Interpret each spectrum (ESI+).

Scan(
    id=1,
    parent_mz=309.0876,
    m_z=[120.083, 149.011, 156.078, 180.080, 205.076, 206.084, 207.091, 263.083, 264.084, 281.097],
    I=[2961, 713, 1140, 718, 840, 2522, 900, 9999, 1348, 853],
    label=["", "", "", "", "C14H9N2+", "C14H10N2+•", "", "C16H11N2O2+ loss of CH2O2", "", ""]
)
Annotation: [M+H]+ of C17H12N2O4, probably Flazin, O=C(O)c1cc2c([nH]c3ccccc32)c(-c2ccc(CO)o2)n1. Likely class: Harmala alkaloids. Confidence 0.78. Eluted at 276 s.
Candidates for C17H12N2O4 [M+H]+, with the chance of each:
- 0.78 Flazin, O=C(O)c1cc2c([nH]c3ccccc32)c(-c2ccc(CO)o2)n1
- 0.22 other

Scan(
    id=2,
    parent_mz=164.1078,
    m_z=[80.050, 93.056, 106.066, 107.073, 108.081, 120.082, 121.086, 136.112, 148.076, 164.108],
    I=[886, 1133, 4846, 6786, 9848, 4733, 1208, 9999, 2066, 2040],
    label=["C5H6N+ loss of C5H8O", "", "C7H8N+ loss of C3H6O", "C7H9N+•", "C7H10N+ loss of C3H4O", "C8H10N+ loss of C2H4O", "", "C9H14N+ loss of CO", "C9H10NO+ loss of CH4", "C10H14NO+ precursor"]
)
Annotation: Likely formula C10H13NO ([M+H]+, ion C10H14NO+). Confidence 0.89. Eluted at 285 s.

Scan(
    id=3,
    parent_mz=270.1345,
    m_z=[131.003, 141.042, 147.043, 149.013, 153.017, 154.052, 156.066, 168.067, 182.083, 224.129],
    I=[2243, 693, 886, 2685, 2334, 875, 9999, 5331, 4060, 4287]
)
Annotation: Mass differences fit CH2O2 to 224.129. Formula candidates: C13H20NO5+ (39% of fragment height). The first would be C13H19NO5 as [M+H]+. Under C13H20NO5+: assigned ions: 224.129 C12H18NO3+, 168.067 C8H10NO3+, 156.066 C7H10NO3+. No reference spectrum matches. Eluted at 292 s.

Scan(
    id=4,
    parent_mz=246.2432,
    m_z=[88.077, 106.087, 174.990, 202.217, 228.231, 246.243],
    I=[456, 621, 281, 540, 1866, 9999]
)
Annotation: Composition C14H32NO2+; not identified further. A better scan would help confirm this. Eluted at 303 s.

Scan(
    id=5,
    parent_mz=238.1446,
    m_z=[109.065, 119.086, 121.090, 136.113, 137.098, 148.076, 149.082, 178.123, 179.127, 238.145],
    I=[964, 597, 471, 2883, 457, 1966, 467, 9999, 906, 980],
    label=["C7H9O+", "C9H11+", "", "C9H14N+", "", "C9H10NO+ loss of C4H10O2", "", "C11H16NO+ loss of C2H4O2", "", "C13H20NO3+ precursor"]
)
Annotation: Likely formula C13H19NO3 ([M+H]+, ion C13H20NO3+). Confidence 0.86. Eluted at 326 s.

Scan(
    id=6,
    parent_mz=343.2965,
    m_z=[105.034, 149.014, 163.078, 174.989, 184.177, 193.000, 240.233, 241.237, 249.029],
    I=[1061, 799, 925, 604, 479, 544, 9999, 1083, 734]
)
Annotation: Formula candidates: C19H39N2O3+ (41% of fragment height). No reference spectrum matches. Eluted at 342 s.

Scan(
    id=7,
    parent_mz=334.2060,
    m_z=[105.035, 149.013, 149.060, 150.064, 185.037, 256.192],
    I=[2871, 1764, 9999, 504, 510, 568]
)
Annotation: Formula candidates: C16H32NO4S+ (47% of fragment height). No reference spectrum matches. Eluted at 349 s.

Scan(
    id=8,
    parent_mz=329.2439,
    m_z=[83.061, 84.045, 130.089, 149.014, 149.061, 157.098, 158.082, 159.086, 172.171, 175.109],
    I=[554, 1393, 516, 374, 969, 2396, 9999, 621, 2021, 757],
    label=["C4H7N2+", "C4H6NO+", "", "", "", "C7H13N2O2+", "C7H12NO3+", "", "", "C7H15N2O3+"]
)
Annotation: Tentative composition C17H33N2O4+. Confidence 0.69. Eluted at 359 s.

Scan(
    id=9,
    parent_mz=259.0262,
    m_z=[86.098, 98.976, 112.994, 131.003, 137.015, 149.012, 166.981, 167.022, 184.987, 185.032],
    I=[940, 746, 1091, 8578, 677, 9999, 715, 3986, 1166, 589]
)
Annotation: Reads as metal adduct ion. Confidence 0.82. Eluted at 376 s.

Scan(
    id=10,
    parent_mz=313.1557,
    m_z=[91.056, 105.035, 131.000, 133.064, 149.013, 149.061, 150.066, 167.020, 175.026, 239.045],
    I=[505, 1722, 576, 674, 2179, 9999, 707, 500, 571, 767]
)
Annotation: Likely formula C18H20N2O3 ([M+H]+, ion C18H21N2O3+). Some main peaks are unassigned, so the spectrum may be mixed. Eluted at 388 s.

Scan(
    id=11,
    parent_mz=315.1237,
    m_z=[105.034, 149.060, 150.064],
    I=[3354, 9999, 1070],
    label=["C7H5O+", "C9H9O2+", ""]
)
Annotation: Likely Diethylene glycol dibenzoate, O=C(OCCOCCOC(=O)c1ccccc1)c1ccccc1 or a close isomer (C18H18O5, [M+H]+). Confidence 0.89. Eluted at 392 s.
Candidates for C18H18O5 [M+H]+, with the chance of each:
- 0.42 Diethylene glycol dibenzoate, O=C(OCCOCCOC(=O)c1ccccc1)c1ccccc1
- 0.58 other

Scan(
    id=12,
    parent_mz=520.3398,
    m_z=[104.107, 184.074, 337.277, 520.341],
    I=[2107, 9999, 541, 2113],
    label=["C5H14NO+", "C5H15NO4P+", "", "C26H51NO7P+ precursor"]
)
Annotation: Likely formula C26H50NO7P ([M+H]+, ion C26H51NO7P+). Likely class: Glycerophospholipids. Confidence 0.97. Eluted at 410 s.

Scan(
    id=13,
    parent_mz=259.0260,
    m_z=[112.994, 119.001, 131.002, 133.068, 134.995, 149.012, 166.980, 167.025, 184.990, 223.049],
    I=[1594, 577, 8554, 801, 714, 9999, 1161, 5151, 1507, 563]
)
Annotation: Reads as metal adduct ion. Confidence 0.82. Eluted at 431 s.

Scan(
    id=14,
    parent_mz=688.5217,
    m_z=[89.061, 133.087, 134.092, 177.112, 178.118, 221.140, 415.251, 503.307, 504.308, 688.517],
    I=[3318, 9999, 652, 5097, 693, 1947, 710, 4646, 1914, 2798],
    label=["C4H9O2+", "C6H13O3+", "", "C8H17O4+", "", "C10H21O5+", "", "C22H47O12+", "", "C34H74NO12+ precursor"]
)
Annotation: Likely formula C34H70O12 ([M+NH4]+, ion C34H74NO12+). Confidence 0.85. Eluted at 463 s.
Candidates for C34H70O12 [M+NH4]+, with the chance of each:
- 0.36 CCCCCCCCCCCCOCCOCCOCCOCCOCCOCCOCCOCCOCCOCCOCCO
- 0.04 CCCCCCCCCCC(C)OCCOCCOCCOCCOCCOCCOCCOCCOCCOCCOCCO (in silico)
- 0.60 other

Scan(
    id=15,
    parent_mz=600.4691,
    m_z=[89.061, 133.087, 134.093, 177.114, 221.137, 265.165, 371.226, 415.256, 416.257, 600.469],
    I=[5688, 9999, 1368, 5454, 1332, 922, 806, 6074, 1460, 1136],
    label=["C4H9O2+", "C6H13O3+", "", "C8H17O4+", "", "", "", "C18H39O10+", "", "C30H66NO10+ precursor"]
)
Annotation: Likely Polidocanol, CCCCCCCCCCCCOCCOCCOCCOCCOCCOCCOCCOCCOCCO or a close isomer (C30H62O10, [M+NH4]+). Likely class: Organooxygen compounds. Confidence 0.73. Eluted at 465 s.
Candidates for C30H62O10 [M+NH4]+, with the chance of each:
- 0.73 Polidocanol, CCCCCCCCCCCCOCCOCCOCCOCCOCCOCCOCCOCCOCCO
- 0.27 other

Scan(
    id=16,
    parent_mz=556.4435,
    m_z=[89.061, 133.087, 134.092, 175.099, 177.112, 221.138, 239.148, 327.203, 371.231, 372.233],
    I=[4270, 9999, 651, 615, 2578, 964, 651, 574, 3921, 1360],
    label=["C4H9O2+", "C6H13O3+", "", "", "C8H17O4+", "", "", "C14H31O8+", "", ""]
)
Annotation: Tentative composition C28H62NO9+. The call may need more than this one scan. Confidence 0.81. Eluted at 465 s.
Candidates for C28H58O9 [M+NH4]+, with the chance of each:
- 0.52 Octaethylene glycol monododecyl ether, CCCCCCCCCCCCOCCOCCOCCOCCOCCOCCOCCOCCO
- 0.48 other

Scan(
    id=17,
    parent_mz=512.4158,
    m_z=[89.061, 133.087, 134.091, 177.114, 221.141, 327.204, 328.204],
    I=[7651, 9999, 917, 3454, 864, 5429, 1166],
    label=["C4H9O2+", "C6H13O3+", "", "", "", "", ""]
)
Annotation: Likely formula C26H54O8 ([M+NH4]+, ion C26H58NO8+). Likely class: Organooxygen compounds. A better scan would help confirm this. Confidence 0.85. Eluted at 466 s.
Candidates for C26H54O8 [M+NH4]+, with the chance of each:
- 0.23 Dodecylheptaglycol, CCCCCCCCCCCCOCCOCCOCCOCCOCCOCCOCCO
- 0.04 CCCCCCCCCCC(C)OCCOCCOCCOCCOCCOCCOCCO (in silico)
- 0.73 other

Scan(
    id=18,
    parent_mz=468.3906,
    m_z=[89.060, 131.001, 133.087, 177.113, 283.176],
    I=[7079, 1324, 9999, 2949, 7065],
    label=["", "", "", "", "C12H27O7+"]
)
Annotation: Likely formula C24H50O7 ([M+NH4]+, ion C24H54NO7+). Likely class: Organooxygen compounds. Confidence 0.77. Eluted at 467 s.
Candidates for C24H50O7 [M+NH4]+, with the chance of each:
- 0.14 Hexaethylene glycol monododecyl ether, CCCCCCCCCCCCOCCOCCOCCOCCOCCOCCO
- 0.10 CCCCCCCCCCC(C)OCCOCCOCCOCCOCCOCCO (in silico)
- 0.05 CC(C)CC(C)CC(CC(C)C)OCCOCCOCCOCCOCCOCCO
- 0.71 other

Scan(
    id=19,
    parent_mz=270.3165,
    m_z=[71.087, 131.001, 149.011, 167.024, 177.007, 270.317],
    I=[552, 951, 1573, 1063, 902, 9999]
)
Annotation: Composition C18H40N+; not identified further. Eluted at 474 s.

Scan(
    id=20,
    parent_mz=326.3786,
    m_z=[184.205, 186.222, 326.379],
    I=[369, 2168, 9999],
    label=["", "C12H28N+", "C22H48N+ precursor"]
)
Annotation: [M]+ of C22H48N; a weak lead is Didecyl-dimethylammonium, CCCCCCCCCC[N+](C)(C)CCCCCCCCCC or something close to it. Likely class: Organonitrogen compounds. A better scan would help confirm this. Confidence 0.67. Eluted at 478 s.
Candidates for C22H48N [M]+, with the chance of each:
- 0.67 Didecyl-dimethylammonium, CCCCCCCCCC[N+](C)(C)CCCCCCCCCC
- 0.33 other

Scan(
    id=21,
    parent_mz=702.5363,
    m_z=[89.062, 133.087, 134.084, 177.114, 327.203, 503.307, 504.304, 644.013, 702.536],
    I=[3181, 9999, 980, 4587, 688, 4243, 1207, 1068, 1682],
    label=["", "C6H13O3+", "", "C8H17O4+", "C14H31O8+", "C22H47O12+", "C21H46NO12+", "", "C35H76NO12+ precursor"]
)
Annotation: Tentative composition C35H76NO12+. Confidence 0.63. Eluted at 485 s.
Candidates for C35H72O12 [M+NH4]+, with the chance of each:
- 0.26 CCCCCCCCCCCCCOCCOCCOCCOCCOCCOCCOCCOCCOCCOCCOCCO
- 0.04 CCCCCCCCCCCC(C)OCCOCCOCCOCCOCCOCCOCCOCCOCCOCCOCCO (in silico)
- 0.70 other

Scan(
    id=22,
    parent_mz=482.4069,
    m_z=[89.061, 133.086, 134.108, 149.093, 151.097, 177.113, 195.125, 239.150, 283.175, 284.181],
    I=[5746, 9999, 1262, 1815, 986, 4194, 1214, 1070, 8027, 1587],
    label=["", "", "", "", "C6H15O4+", "", "C11H17NO2+•", "C10H23O6+", "", ""]
)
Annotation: Likely formula C25H52O7 ([M+NH4]+, ion C25H56NO7+). Confidence 0.87. Eluted at 490 s.
Candidates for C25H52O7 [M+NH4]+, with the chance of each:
- 0.24 CCCCCCCCCCCCCOCCOCCOCCOCCOCCOCCO
- 0.08 CCCCCCCCCCCC(C)OCCOCCOCCOCCOCCOCCO (in silico)
- 0.68 other

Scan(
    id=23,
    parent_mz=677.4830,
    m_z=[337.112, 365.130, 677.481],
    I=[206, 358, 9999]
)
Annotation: Tentative composition C34H70NaO11+. Another ion of the same compound would help confirm this. Eluted at 507 s.

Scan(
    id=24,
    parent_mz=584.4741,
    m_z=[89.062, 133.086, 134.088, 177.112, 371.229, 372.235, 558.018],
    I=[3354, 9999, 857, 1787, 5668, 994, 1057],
    label=["", "C6H13O3+", "", "C8H17O4+", "C16H35O9+", "", ""]
)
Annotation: [M+NH4]+ of C30H62O9; a weak lead is CCCCCCCCCCCCCCOCCOCCOCCOCCOCCOCCOCCOCCO or something close to it. Likely class: Organooxygen compounds. Confidence 0.59. Eluted at 509 s.
Candidates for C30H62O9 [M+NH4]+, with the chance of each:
- 0.59 CCCCCCCCCCCCCCOCCOCCOCCOCCOCCOCCOCCOCCO
- 0.41 other

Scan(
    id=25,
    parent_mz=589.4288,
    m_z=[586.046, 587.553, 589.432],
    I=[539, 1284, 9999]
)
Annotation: Tentative composition C30H62NaO9+. Another ion of the same compound would help confirm this. Eluted at 511 s.

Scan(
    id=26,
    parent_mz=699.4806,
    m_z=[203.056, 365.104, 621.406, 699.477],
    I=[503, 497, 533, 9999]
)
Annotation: Tentative composition C39H70O8P+. What was isolated is the M+2 isotope of that ion. Eluted at 571 s.

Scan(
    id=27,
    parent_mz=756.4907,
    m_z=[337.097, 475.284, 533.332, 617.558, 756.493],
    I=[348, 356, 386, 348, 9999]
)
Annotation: Tentative composition C44H72NO5P2+. Eluted at 619 s.

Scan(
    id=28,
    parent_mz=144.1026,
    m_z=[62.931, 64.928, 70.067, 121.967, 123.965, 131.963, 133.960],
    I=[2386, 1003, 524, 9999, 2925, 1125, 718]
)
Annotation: Reads as inorganic or metal-containing ion. Confidence 0.80. Eluted at 676 s.

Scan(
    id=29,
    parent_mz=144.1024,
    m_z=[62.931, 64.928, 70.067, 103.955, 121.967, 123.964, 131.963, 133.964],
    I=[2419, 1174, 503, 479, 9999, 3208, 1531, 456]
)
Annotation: Reads as inorganic or metal-containing ion. Confidence 0.80. Eluted at 740 s.

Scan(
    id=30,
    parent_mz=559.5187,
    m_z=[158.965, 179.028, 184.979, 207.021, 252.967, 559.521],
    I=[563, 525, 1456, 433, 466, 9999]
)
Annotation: Reads as inorganic or metal-containing ion. Confidence 0.65. Eluted at 753 s.

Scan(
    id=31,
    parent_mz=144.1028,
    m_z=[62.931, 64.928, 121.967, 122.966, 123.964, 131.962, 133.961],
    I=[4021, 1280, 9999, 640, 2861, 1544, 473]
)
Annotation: Reads as inorganic or metal-containing ion. Confidence 0.80. Eluted at 772 s.

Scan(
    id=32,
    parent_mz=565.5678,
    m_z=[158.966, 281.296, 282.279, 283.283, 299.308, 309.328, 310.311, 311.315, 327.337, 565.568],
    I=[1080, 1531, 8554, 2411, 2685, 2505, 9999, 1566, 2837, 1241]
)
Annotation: [M+H]+ of C36H72N2O2; a weak lead is N-[2-(hexadecanoylamino)ethyl]octadecanamide, CCCCCCCCCCCCCCCCCC(=O)NCCNC(=O)CCCCCCCCCCCCCCC or something close to it. Eluted at 786 s.

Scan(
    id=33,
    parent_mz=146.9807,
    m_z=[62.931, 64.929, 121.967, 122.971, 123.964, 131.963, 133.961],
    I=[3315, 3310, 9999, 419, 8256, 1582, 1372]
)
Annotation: Reads as inorganic or metal-containing ion. Confidence 0.80. Eluted at 789 s.

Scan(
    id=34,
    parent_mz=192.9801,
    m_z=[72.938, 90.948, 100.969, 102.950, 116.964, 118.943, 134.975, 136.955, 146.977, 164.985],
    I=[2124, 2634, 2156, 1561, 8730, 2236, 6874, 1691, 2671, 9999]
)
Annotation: Reads as inorganic or metal-containing ion. Confidence 0.80. Eluted at 799 s.

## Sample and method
Source given for the study: food metagenome
MS platform: maXis
Beverage category: white wine
Material: Lorimar 2015 Vineyard Blend (42% Grenache Blanc, 33% Viognier,25% Roussanne)-13.7% ABV
Extract: ethanol extraction
Method: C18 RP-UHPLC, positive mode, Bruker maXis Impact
Study: GFOP beverage
Tags: food, beverage
